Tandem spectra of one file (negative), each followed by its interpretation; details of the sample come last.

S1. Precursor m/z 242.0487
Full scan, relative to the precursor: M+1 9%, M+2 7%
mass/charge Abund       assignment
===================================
124.0072    5049        C2H6NO3S- taurine
162.0190    257
242.0487    10000       C10H12NO4S- (precursor)
-> [M-H]- of C10H13NO4S, probably phenylacetyltaurine, O=C(Cc1ccccc1)NCCS(=O)(=O)O. Observed at 3.3 min. CE 30.
Chance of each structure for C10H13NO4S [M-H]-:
  phenylacetyltaurine, O=C(Cc1ccccc1)NCCS(=O)(=O)O, p=74%
  not listed, p=26%

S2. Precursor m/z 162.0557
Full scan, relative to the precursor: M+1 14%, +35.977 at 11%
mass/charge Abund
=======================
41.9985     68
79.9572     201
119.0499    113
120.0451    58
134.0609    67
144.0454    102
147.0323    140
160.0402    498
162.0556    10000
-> C9H8NO2-; most likely C9H9NO2 as [M-H]-. No structure assigned. Observed at 3.4 min. CE 30.

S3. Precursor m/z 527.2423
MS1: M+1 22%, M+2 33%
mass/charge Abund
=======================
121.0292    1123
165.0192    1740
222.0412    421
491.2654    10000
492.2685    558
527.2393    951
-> Mass differences fit HCl to 491.2654. Observed at 3.5 min. CE 30.

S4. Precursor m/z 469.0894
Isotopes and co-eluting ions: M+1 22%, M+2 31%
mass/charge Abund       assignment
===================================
58.9215     1169
64.0616     1289
80.9651     1991
124.0071    2360
154.0639    1272        C8H10O3-•
247.1087    1282
313.0718    10000       C17H13O6-
343.0820    4941        C18H15O7-
354.0761    2537
433.1134    4590        C21H21O10-
-> [M+Cl]- of C21H22O10; a weak lead is Hemiphloin, O=C1CC(c2ccc(O)cc2)Oc2cc(O)c(C3OC(CO)C(O)C(O)C3O)c(O)c21 or something close to it. Observed at 3.3 min. CE 30.
Chance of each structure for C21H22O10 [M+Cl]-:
  Hemiphloin, O=C1CC(c2ccc(O)cc2)Oc2cc(O)c(C3OC(CO)C(O)C(O)C3O)c(O)c21, p=37%
  8-C-Glucosylnaringenin, O=C1CC(c2ccc(O)cc2)Oc2c1c(O)cc(O)c2C1OC(CO)C(O)C(O)C1O, p=12%
  O=C1c2c(O)cc(O)c(C3OC(CO)C(O)C(O)C3O)c2OCC1c1ccc(O)cc1, p=5%
  not listed, p=46%

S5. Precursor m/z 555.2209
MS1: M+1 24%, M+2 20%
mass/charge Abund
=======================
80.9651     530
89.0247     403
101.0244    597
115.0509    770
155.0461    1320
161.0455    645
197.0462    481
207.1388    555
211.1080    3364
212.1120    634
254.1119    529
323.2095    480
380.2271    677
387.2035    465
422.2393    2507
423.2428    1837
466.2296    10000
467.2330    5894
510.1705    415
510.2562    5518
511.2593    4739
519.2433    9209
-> Ion formula probably C24H40ClO12-. Another ion of the same compound would help confirm this. Observed at 3.4 min. CE 30.

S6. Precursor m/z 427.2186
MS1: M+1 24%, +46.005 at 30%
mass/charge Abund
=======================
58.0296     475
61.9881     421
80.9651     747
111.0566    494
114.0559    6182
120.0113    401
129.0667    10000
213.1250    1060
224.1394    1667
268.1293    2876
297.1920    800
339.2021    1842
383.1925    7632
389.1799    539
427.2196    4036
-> Mass differences fit C8H13NO5 to 224.1394. Tentative formulas, best first: C19H31N4O7- (score 0.54, explains 78%). Top candidate: [M-H]- of C19H32N4O7. Assuming C19H31N4O7-: fragments: 383.1925 C17H27N4O6-, 339.2021 C16H27N4O4-, 268.1293 C12H18N3O4-, 224.1394 C11H18N3O2-, 213.1250 C10H17N2O3-, 129.0667 C5H9N2O2-, 114.0559 C5H8NO2-, 111.0566 C5H7N2O-, 58.0296 C2H4NO-. Observed at 3.4 min. CE 30.

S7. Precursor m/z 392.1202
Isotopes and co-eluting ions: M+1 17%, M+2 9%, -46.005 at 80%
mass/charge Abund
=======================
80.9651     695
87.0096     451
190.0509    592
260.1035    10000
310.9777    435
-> Unassigned. Observed at 3.3 min. CE 30.

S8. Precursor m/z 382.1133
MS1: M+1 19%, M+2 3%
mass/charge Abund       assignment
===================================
188.0349    3757        C10H6NO3-
220.0610    10000       C11H10NO4-
-> C17H20NO9-; most likely C17H21NO9 as [M-H]-. No structure assigned. Observed at 3.5 min. CE 30.

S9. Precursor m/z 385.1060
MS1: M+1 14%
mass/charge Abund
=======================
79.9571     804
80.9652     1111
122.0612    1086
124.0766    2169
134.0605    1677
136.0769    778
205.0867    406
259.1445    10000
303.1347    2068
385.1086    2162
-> Low-mass fragments fit 136.0769 C8H10NO-, 134.0605 C8H8NO-, 124.0766 C7H10NO-, 122.0612 C7H8NO-. Tentative formulas, best first: C16H21N2O7S- (score 0.20, explains 85%). Observed at 3.4 min. CE 30.

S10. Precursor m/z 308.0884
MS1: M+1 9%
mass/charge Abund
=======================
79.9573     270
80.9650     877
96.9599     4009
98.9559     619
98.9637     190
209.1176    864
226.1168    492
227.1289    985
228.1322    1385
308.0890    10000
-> C12H19O7S-; most likely C12H20O7S as [M-H]-. No structure assigned. What was isolated is the M+1 isotope of that ion. Observed at 3.5 min. CE 30.

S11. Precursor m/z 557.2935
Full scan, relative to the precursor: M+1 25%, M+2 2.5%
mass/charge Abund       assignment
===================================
128.0351    10000       C5H6NO3-
130.0618    768         C4H8N3O2-
199.0721    7036        C8H11N2O4-
244.1303    417         C10H18N3O4-
357.2127    446
513.3037    405         C23H41N6O7-
540.2668    1296        C24H38N5O9-
557.2956    4158        C24H41N6O9- (precursor)
-> Ion formula probably C24H41N6O9-. Observed at 3.5 min. CE 30.

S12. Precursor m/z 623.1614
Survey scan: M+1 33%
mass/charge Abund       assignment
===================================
253.0500    10000       C15H9O4-
623.1605    466         C28H31O16- (precursor)
-> [M+HCOO]- of C27H30O14; a weak lead is Chrysin 7-O-beta-gentiobioside, O=c1cc(-c2ccccc2)oc2cc(OC3OC(COC4OC(CO)C(O)C(O)C4O)C(O)C(O)C3O)cc(O)c12 or something close to it. Observed at 3.3 min. CE 30.
Chance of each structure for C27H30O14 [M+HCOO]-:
  Chrysin 7-O-beta-gentiobioside, O=c1cc(-c2ccccc2)oc2cc(OC3OC(COC4OC(CO)C(O)C(O)C4O)C(O)C(O)C3O)cc(O)c12, p=16%
  not listed, p=84%

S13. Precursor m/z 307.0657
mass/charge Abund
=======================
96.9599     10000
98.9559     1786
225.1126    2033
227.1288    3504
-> C12H17O7S-; most likely C12H18O7S as [M-H]-. No structure assigned. What was isolated is the M+2 isotope of that ion. The spectrum may be mixed. Observed at 3.5 min. CE 30.

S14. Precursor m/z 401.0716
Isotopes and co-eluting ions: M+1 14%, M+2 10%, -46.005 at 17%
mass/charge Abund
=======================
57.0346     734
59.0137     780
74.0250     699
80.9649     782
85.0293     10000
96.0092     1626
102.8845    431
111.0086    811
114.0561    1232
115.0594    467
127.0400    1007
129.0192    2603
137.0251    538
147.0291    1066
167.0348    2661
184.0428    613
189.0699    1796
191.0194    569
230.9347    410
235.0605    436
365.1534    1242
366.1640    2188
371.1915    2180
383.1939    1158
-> Low-mass fragments fit 129.0192 C5H5O4-, 127.0400 C6H7O3-, 114.0561 C5H8NO2-, 111.0086 C5H3O3-, 96.0092 C4H2NO2-, 85.0293 C4H5O2-, 74.0250 C2H4NO2-, 59.0137 C2H3O2-, 57.0346 C3H5O-. Observed at 3.3 min. CE 30.

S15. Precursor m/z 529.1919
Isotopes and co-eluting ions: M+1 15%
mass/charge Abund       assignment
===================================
59.0137     4429        C2H3O2-
71.0136     1169        C3H3O2-
73.0292     525         C3H5O2-
80.9650     430
89.0243     2327        C3H5O3-
101.0242    2070        C4H5O3-
113.0245    1096        C5H5O3-
119.0349    1584        C4H7O4-
128.0352    442
161.0458    766         C6H9O5-
179.0554    478         C6H11O6-
425.1842    559
443.1910    1962        C21H31O10-
483.2796    449
485.2013    10000       C23H33O11-
494.2228    553
-> C24H33O13-; most likely C24H34O13 as [M-H]-. No structure assigned. Observed at 3.4 min. CE 30.

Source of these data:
Source: Mus musculus
Acquired on: Thermo Orbitrap Exploris 120
This injection: time: 8 weeks; material: ileal contents; extract: 80% methanol-water; strain: C57BL/6J; treatment: sodium fluoride (gavage); dose: 24 mg/kg
Project: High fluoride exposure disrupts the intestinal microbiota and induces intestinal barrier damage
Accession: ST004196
